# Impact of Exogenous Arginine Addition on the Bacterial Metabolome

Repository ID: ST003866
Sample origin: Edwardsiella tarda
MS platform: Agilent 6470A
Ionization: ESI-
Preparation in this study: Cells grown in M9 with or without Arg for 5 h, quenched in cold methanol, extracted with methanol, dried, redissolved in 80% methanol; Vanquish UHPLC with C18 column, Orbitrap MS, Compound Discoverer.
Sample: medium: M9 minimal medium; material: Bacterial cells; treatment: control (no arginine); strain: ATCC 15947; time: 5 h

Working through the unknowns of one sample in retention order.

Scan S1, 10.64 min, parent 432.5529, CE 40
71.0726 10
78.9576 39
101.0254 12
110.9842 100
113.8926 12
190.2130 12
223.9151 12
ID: Reads as inorganic or metal-containing ion. (p = 0.65) The spectrum may be mixed.

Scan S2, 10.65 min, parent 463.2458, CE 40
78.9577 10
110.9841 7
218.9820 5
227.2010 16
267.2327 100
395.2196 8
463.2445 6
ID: Tentatively the lipid PA 19:1 (C22H41O8P, [M-H]-). (p = 0.57).
Assigned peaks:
- m/z 463.2445 precursor
- m/z 395.2196 C18H36O7P- (C4H4O lost)
- m/z 267.2327 C17H31O2- (C5H9O6P lost)
- m/z 227.2010 C14H27O2-
- m/z 110.9841 CH4O4P-
- m/z 78.9577 O3P-

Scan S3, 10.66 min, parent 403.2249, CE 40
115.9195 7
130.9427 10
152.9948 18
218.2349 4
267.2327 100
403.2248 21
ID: Best ion formula, uncertain: C20H36O6P-. This ion alone may not settle the call. (p = 0.75) The spectrum may be mixed.
Assigned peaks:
- m/z 403.2248 precursor
- m/z 267.2327 C17H31O2- (C3H5O4P lost)
- m/z 152.9948 C3H6O5P-
